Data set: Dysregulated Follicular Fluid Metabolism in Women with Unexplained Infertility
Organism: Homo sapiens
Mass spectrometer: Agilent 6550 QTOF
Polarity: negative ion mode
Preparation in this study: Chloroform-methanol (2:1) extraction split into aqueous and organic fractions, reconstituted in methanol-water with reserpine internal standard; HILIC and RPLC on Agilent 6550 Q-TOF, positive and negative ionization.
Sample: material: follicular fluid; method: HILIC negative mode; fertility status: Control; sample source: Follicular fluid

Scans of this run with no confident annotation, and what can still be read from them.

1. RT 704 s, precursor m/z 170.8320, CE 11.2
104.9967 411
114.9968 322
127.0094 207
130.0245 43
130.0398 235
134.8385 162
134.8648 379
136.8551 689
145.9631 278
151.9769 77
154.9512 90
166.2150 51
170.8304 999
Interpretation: Reads as inorganic or metal-containing ion. This scan alone may not settle the call. (p = 0.78)

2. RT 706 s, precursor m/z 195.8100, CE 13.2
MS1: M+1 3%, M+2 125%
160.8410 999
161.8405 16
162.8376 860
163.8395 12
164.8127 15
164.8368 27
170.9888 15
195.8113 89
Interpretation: Reads as inorganic or metal-containing ion. (p = 0.80)

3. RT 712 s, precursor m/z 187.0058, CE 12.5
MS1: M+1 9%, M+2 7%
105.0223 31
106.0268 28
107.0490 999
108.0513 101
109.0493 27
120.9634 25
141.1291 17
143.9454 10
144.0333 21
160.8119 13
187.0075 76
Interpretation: Tentatively p-Cresol sulfate, Cc1ccc(OS(=O)(=O)O)cc1 (C7H8O4S, [M-H]-). This scan alone may not settle the call. (p = 0.56).
Annotated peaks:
107.0490 = C7H7O- loss of SO3
187.0075 = C7H7O4S- (precursor)
Ranked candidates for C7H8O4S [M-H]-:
p-Cresol sulfate, Cc1ccc(OS(=O)(=O)O)cc1, p=0.56
not listed, p=0.44

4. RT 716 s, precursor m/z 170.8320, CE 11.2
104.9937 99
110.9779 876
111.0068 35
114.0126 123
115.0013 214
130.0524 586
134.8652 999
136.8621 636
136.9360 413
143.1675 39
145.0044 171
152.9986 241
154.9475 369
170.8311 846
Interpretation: Reads as inorganic or metal-containing ion. This scan alone may not settle the call. (p = 0.78)

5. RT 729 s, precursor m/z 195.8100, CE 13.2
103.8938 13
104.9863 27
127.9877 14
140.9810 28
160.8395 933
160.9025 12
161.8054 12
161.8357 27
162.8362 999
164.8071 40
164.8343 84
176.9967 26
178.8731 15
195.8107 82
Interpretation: Reads as inorganic or metal-containing ion. (p = 0.80)

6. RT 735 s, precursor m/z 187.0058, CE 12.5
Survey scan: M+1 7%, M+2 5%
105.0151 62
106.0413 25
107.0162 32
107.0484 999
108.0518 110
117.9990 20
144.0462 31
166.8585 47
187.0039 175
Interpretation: Tentatively p-Cresol sulfate, Cc1ccc(OS(=O)(=O)O)cc1 (C7H8O4S, [M-H]-). Class: Organic sulfuric acids and derivatives. (p = 0.52).
Annotated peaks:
107.0484 = C7H7O- loss of SO3
187.0039 = C7H7O4S- (precursor)
Ranked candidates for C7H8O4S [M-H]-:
p-Cresol sulfate, Cc1ccc(OS(=O)(=O)O)cc1, p=0.52
not listed, p=0.48

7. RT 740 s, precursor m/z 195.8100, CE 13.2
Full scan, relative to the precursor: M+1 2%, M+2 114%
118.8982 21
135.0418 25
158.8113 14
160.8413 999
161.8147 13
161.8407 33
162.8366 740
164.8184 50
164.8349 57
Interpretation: Reads as inorganic or metal-containing ion. (p = 0.80)

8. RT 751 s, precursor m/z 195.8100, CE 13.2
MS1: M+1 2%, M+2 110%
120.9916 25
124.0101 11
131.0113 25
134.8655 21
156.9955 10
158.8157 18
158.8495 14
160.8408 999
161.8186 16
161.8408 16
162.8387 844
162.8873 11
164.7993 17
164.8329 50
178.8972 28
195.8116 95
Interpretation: Reads as inorganic or metal-containing ion. (p = 0.80)

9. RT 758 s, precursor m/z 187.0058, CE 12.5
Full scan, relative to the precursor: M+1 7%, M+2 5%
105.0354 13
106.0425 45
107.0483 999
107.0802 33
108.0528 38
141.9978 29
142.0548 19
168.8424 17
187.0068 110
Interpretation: The ion is C7H7O4S-. This scan alone may not settle the call. Some main peaks are unassigned, so the spectrum may be mixed.

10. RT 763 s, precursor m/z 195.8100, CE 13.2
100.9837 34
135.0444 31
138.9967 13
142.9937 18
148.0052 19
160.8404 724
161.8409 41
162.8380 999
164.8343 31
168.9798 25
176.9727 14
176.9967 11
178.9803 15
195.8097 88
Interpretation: Reads as inorganic or metal-containing ion. (p = 0.80)

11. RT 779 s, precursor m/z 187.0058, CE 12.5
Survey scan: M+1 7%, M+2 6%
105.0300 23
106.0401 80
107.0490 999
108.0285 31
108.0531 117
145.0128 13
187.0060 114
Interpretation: Tentatively p-Cresol sulfate, Cc1ccc(OS(=O)(=O)O)cc1 (C7H8O4S, [M-H]-). This scan alone may not settle the call. (p = 0.56).
Annotated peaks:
107.0490 = C7H7O- loss of SO3
187.0060 = C7H7O4S- (precursor)
Ranked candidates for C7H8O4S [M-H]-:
p-Cresol sulfate, Cc1ccc(OS(=O)(=O)O)cc1, p=0.56
not listed, p=0.44

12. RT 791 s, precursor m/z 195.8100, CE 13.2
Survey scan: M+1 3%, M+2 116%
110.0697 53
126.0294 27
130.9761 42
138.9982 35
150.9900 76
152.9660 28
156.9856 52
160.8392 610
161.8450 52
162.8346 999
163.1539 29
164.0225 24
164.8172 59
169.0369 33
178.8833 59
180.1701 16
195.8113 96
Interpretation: Reads as inorganic or metal-containing ion. (p = 0.80)

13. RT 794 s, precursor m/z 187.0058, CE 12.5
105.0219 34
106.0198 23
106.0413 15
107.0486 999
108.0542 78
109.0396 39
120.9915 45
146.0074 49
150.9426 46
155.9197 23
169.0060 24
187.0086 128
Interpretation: Tentatively p-Cresol sulfate, Cc1ccc(OS(=O)(=O)O)cc1 (C7H8O4S, [M-H]-). This spectrum alone may not be enough to confirm it. (p = 0.57).
Annotated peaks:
107.0486 = C7H7O- loss of SO3
Ranked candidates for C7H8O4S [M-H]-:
p-Cresol sulfate, Cc1ccc(OS(=O)(=O)O)cc1, p=0.57
not listed, p=0.43

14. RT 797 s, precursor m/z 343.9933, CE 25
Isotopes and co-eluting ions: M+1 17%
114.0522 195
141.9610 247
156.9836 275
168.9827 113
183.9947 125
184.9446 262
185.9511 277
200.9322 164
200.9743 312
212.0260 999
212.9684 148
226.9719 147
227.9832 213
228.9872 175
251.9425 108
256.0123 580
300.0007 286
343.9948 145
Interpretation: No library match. Tentative formulas, best first: C14H6ClF3NO4-, score 0.28.

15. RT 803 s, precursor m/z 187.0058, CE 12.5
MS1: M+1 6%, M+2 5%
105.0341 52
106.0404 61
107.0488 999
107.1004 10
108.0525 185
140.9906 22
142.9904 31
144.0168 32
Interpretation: Tentatively p-Cresol sulfate, Cc1ccc(OS(=O)(=O)O)cc1 (C7H8O4S, [M-H]-). This spectrum alone may not be enough to confirm it. (p = 0.54).
Annotated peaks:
105.0341 = C7H5O- loss of H2O3S
107.0488 = C7H7O- loss of SO3
Ranked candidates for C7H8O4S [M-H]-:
p-Cresol sulfate, Cc1ccc(OS(=O)(=O)O)cc1, p=0.54
not listed, p=0.46

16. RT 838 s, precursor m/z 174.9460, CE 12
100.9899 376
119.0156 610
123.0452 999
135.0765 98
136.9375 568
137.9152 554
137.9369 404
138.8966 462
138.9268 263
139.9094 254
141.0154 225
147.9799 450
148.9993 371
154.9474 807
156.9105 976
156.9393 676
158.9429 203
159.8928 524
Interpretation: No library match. No confident formula. Neutral losses: H2O + NH3 to 139.9094.

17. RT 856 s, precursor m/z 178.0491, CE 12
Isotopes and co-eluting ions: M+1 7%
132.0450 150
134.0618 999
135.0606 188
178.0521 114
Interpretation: The ion is C9H8NO3-. This scan alone may not settle the call.

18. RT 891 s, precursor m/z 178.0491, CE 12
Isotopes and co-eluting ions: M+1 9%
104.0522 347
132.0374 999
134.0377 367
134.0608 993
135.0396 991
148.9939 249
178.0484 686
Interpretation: Ion formula probably C9H8NO3-. Some main peaks are unassigned, so the spectrum may be mixed.

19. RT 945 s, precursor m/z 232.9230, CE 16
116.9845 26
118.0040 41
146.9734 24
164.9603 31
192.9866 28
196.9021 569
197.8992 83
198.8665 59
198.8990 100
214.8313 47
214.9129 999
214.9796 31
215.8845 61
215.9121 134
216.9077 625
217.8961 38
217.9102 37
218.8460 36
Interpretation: Reads as inorganic or metal-containing ion. (p = 0.80)

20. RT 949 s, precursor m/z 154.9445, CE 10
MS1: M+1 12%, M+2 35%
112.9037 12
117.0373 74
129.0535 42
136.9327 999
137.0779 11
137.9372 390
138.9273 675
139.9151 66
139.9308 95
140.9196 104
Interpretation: Reads as inorganic or metal-containing ion. (p = 0.80)

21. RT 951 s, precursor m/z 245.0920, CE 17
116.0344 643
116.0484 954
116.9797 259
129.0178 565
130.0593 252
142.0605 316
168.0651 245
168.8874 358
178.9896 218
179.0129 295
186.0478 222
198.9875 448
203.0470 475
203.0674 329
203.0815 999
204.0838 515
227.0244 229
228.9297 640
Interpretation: Ion C13H13N2O3-, likely [M-H]- of C13H14N2O3; structure open. Some main peaks are unassigned, so the spectrum may be mixed.

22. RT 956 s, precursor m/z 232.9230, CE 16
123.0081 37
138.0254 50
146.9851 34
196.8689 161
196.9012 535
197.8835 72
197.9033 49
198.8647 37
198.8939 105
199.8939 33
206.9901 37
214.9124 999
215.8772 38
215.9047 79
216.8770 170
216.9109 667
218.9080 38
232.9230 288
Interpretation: Reads as inorganic or metal-containing ion. (p = 0.80)

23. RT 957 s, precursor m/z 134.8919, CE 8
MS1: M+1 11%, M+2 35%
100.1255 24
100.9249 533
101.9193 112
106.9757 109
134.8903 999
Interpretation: Reads as inorganic or metal-containing ion. This scan alone may not settle the call. (p = 0.78)

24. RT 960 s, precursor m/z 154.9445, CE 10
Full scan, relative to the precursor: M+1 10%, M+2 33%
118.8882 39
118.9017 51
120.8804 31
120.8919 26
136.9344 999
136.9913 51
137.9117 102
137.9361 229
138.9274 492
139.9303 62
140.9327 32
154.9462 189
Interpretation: Reads as inorganic or metal-containing ion. (p = 0.80)

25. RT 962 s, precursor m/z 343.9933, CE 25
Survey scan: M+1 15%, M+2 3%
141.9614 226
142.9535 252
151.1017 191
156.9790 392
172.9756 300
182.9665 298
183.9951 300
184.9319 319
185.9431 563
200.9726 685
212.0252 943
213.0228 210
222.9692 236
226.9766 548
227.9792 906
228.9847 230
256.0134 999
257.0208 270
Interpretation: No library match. Tentative formulas, best first: C7H11N3O9PS-, score 0.14.
